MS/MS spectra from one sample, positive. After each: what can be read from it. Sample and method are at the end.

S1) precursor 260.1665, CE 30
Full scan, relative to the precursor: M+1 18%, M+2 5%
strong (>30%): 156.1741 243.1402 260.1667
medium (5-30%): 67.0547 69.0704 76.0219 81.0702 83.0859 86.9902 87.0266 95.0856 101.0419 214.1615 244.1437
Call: Tentatively 2-nonyl-1,3-thiazolidine-4-carboxylic acid, CCCCCCCCCC1NC(C(=O)O)CS1 (C13H25NO2S, [M+H]+). Elutes at 660 s.
Possible structures for C13H25NO2S [M+H]+ (probability): 2-nonyl-1,3-thiazolidine-4-carboxylic acid, CCCCCCCCCC1NC(C(=O)O)CS1: 0.57 | something else: 0.43
Peak formulas, by exact mass: m/z 260.1667 precursor | m/z 243.1402 C13H23O2S+ (loss of NH3) | m/z 214.1615 C12H24NS+ (loss of CH2O2) | m/z 156.1741 C10H22N+ | m/z 101.0419 C5H9S+ | m/z 95.0856 C7H11+ | m/z 87.0266 C4H7S+ | m/z 86.9902 C3H3OS+ | m/z 83.0859 C6H11+ | m/z 81.0702 C6H9+ | m/z 76.0219 C2H6NS+ | m/z 69.0704 C5H9+ | m/z 67.0547 C5H7+

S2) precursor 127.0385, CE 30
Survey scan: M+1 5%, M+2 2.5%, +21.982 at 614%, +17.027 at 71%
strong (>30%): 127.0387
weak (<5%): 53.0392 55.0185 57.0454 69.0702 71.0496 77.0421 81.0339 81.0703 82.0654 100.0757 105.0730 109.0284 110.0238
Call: Losses from the precursor: H2O to 109.0284, CH2O2 to 81.0339, C2H2O3 to 53.0392. Small ions: 109.0284 C6H5O2+, 81.0339 C5H5O+, 71.0496 C4H7O+. No formula scored well. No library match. Elutes at 661 s.

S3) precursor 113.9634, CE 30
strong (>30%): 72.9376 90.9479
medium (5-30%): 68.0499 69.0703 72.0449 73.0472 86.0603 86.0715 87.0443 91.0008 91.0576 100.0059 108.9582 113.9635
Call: No formula scored well. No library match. The spectrum may be mixed. Elutes at 661 s.

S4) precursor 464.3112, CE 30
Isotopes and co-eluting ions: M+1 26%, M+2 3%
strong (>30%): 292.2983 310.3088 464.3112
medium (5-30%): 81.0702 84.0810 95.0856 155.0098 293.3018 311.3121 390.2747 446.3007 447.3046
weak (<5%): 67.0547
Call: Composition C23H47NO6P+; not identified further. Elutes at 661 s.

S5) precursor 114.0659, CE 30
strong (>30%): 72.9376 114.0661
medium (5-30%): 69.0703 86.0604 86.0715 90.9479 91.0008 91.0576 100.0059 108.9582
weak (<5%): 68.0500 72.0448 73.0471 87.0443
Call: Tentative composition C4H8N3O+. This spectrum alone may not be enough to confirm it. The spectrum may be mixed. Elutes at 661 s.

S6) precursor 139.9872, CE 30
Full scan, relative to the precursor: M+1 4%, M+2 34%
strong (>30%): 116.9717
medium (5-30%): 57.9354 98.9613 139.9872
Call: Likely inorganic or metal-containing ion. Elutes at 662 s.

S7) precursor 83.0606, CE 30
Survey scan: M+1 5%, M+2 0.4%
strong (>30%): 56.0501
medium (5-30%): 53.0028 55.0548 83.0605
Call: C4H7N2+; most likely C4H6N2 as [M+H]+. No structure assigned. Elutes at 663 s.
Possible structures for C4H6N2 [M+H]+ (probability): Fomepizole, Cc1cn[nH]c1: 0.23 | 4-methylimidazole, Cc1cnc[nH]1: 0.06 | 1-Methylimidazole, Cn1ccnc1: 0.05 | 2-Methylimidazole, Cc1ncc[nH]1: 0.04 | something else: 0.62
Peak formulas, by exact mass: m/z 83.0605 precursor | m/z 56.0501 C3H6N+ (loss of HCN)

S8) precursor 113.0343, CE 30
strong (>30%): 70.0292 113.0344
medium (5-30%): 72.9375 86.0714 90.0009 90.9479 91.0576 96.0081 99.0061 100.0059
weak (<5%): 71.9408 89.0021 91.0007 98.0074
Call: Tentatively Uracil, O=c1cc[nH]c(=O)[nH]1 (C4H4N2O2, [M+H]+). The spectrum may be mixed. Elutes at 663 s.

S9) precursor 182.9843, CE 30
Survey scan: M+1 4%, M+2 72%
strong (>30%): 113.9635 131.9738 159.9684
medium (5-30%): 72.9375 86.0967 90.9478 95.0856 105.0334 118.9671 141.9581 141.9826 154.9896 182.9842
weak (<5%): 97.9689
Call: Likely inorganic or metal-containing ion. Elutes at 663 s.

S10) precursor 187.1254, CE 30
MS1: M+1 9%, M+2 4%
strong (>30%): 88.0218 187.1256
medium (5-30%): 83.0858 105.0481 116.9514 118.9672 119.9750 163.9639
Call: Likely 3-cyclohexyl-1,1-dimethylthiourea, CN(C)C(=S)NC1CCCCC1 (C9H18N2S, [M+H]+). Elutes at 664 s.
Possible structures for C9H18N2S [M+H]+ (probability): 3-cyclohexyl-1,1-dimethylthiourea, CN(C)C(=S)NC1CCCCC1: 0.73 | something else: 0.27
Peak formulas, by exact mass: m/z 187.1256 precursor | m/z 105.0481 C3H9N2S+ (loss of C6H10) | m/z 88.0218 C3H6NS+ (loss of C6H13N) | m/z 83.0858 C6H11+ (*C1CCCCC1)

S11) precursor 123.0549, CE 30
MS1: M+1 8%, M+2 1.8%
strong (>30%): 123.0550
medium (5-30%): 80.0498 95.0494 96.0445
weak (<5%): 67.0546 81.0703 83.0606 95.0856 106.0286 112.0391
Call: Tentatively Nicotinamide, NC(=O)c1cccnc1 (C6H6N2O, [M+H]+). Elutes at 664 s.
Possible structures for C6H6N2O [M+H]+ (probability): Nicotinamide, NC(=O)c1cccnc1: 0.57 | something else: 0.43
Peak formulas, by exact mass: m/z 123.0550 precursor | m/z 106.0286 C6H4NO+ (loss of NH3) | m/z 96.0445 C5H6NO+ (loss of HCN) | m/z 80.0498 C5H6N+ (loss of HNCO) | m/z 67.0546 C5H7+ (loss of CN2O)

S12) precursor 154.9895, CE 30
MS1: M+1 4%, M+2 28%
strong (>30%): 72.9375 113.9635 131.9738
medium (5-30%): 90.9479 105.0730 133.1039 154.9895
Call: Likely inorganic or metal-containing ion. Elutes at 666 s.

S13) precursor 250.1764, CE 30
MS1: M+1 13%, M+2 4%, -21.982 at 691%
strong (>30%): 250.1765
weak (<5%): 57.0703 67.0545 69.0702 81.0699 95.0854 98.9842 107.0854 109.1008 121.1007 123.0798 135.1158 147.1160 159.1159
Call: Composition C13H25NNaO2+; not identified further. This ion alone may not settle the call. Elutes at 666 s.
Peak formulas, by exact mass: m/z 250.1765 precursor | m/z 159.1159 C12H15+ (loss of CH10NNaO2) | m/z 147.1160 C11H15+ | m/z 135.1158 C10H15+ | m/z 123.0798 C8H11O+ | m/z 121.1007 C9H13+ | m/z 109.1008 C8H13+ | m/z 107.0854 C8H11+ | m/z 95.0854 C7H11+ | m/z 81.0699 C6H9+ | m/z 69.0702 C5H9+ | m/z 67.0545 C5H7+ | m/z 57.0703 C4H9+

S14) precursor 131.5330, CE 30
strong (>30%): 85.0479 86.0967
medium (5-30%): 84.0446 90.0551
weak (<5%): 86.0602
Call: No formula scored well. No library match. Elutes at 666 s.

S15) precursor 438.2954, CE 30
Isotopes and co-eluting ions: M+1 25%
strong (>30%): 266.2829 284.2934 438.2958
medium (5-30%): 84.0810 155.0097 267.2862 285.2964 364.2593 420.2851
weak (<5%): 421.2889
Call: Composition C21H45NO6P+; not identified further. Elutes at 667 s.

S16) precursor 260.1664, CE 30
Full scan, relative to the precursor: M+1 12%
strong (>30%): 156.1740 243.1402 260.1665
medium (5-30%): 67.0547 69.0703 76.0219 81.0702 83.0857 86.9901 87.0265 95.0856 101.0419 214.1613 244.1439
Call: Tentatively 2-nonyl-1,3-thiazolidine-4-carboxylic acid, CCCCCCCCCC1NC(C(=O)O)CS1 (C13H25NO2S, [M+H]+). Elutes at 667 s.
Possible structures for C13H25NO2S [M+H]+ (probability): 2-nonyl-1,3-thiazolidine-4-carboxylic acid, CCCCCCCCCC1NC(C(=O)O)CS1: 0.58 | something else: 0.42
Peak formulas, by exact mass: m/z 260.1665 precursor | m/z 243.1402 C13H23O2S+ (loss of NH3) | m/z 214.1613 C12H24NS+ (loss of CH2O2) | m/z 156.1740 C10H22N+ | m/z 101.0419 C5H9S+ | m/z 95.0856 C7H11+ | m/z 87.0265 C4H7S+ | m/z 86.9901 C3H3OS+ | m/z 83.0857 C6H11+ | m/z 81.0702 C6H9+ | m/z 76.0219 C2H6NS+ | m/z 69.0703 C5H9+ | m/z 67.0547 C5H7+

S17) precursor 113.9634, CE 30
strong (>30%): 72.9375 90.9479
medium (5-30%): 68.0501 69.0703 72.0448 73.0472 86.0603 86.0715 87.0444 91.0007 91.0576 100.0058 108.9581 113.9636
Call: No formula scored well. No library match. The spectrum may be mixed. Elutes at 667 s.

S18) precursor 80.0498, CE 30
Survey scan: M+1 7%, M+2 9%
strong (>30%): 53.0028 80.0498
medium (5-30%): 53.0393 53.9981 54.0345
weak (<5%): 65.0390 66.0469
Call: Losses from the precursor: HCN to 53.0393. Small ions: 65.0390 C5H5+. No formula scored well. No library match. Elutes at 668 s.

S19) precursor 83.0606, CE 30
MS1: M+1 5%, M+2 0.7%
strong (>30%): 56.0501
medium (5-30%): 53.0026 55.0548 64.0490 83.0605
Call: C4H7N2+; most likely C4H6N2 as [M+H]+. No structure assigned. Elutes at 669 s.
Possible structures for C4H6N2 [M+H]+ (probability): Fomepizole, Cc1cn[nH]c1: 0.23 | 4-methylimidazole, Cc1cnc[nH]1: 0.06 | 1-Methylimidazole, Cn1ccnc1: 0.05 | 2-Methylimidazole, Cc1ncc[nH]1: 0.04 | something else: 0.62
Peak formulas, by exact mass: m/z 83.0605 precursor | m/z 56.0501 C3H6N+ (loss of HCN)

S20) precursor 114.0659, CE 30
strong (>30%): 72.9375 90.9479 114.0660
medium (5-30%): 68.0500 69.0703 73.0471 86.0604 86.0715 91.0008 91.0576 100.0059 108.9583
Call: Tentative composition C4H8N3O+. This spectrum alone may not be enough to confirm it. Much of the strong signal is not assigned to this ion. The spectrum may be mixed. Elutes at 669 s.

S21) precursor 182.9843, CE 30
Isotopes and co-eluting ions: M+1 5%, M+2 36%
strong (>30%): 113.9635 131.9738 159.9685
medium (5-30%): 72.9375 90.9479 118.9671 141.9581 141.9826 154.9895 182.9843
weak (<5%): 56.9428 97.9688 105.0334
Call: Likely inorganic or metal-containing ion. Elutes at 669 s.

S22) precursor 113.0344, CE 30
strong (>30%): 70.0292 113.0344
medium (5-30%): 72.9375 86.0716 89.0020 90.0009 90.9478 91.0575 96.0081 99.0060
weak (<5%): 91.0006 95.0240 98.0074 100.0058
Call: Tentatively Uracil, O=c1cc[nH]c(=O)[nH]1 (C4H4N2O2, [M+H]+). The spectrum may be mixed. Elutes at 670 s.

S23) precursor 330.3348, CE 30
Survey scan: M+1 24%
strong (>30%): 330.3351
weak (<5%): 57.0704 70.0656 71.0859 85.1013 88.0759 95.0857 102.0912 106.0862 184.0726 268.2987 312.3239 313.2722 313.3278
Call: Composition C20H44NO2+; not identified further. Elutes at 670 s.
Peak formulas, by exact mass: m/z 330.3351 precursor | m/z 268.2987 C18H38N+ (loss of C2H6O2) | m/z 95.0857 C7H11+ | m/z 85.1013 C6H13+ | m/z 71.0859 C5H11+ | m/z 57.0704 C4H9+

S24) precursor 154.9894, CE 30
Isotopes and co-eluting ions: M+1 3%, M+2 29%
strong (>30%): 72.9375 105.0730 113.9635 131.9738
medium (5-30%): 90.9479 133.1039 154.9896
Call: Likely inorganic or metal-containing ion. Elutes at 671 s.

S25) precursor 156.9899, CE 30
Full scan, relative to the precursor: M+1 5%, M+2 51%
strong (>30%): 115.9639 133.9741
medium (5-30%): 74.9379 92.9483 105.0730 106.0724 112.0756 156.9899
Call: Likely inorganic or metal-containing ion. A better scan would help confirm this. Elutes at 671 s.

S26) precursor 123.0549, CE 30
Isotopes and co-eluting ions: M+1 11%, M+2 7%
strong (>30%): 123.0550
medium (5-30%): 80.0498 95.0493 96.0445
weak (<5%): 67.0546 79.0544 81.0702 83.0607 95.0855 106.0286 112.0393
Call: Tentatively Nicotinamide, NC(=O)c1cccnc1 (C6H6N2O, [M+H]+). Likely class: Pyridines and derivatives. Elutes at 671 s.
Possible structures for C6H6N2O [M+H]+ (probability): Nicotinamide, NC(=O)c1cccnc1: 0.58 | something else: 0.42
Peak formulas, by exact mass: m/z 123.0550 precursor | m/z 106.0286 C6H4NO+ (loss of NH3) | m/z 96.0445 C5H6NO+ (loss of HCN) | m/z 80.0498 C5H6N+ (loss of HNCO) | m/z 67.0546 C5H7+ (loss of CN2O)

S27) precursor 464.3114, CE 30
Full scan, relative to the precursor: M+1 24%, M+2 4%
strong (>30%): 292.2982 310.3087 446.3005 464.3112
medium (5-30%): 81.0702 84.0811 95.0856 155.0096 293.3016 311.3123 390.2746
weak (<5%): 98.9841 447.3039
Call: Composition C23H47NO6P+; not identified further. Elutes at 672 s.

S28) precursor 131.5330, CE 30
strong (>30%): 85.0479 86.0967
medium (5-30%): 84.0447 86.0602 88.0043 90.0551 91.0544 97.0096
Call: No formula scored well. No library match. Elutes at 672 s.

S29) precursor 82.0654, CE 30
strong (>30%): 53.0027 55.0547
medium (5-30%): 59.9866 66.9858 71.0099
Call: Losses from the precursor: HCN to 55.0547. Small ions: 55.0547 C4H7+. No formula scored well. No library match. The spectrum may be mixed. Elutes at 673 s.

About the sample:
Organism: Homo sapiens
Treatment: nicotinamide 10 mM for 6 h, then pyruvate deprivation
Method: positive mode, HSS T3 reversed phase
Time: 72 h pyruvate deprivation
Strain: RKO
Material: colorectal cancer cells
Sample metadata: sample source: cell
Title: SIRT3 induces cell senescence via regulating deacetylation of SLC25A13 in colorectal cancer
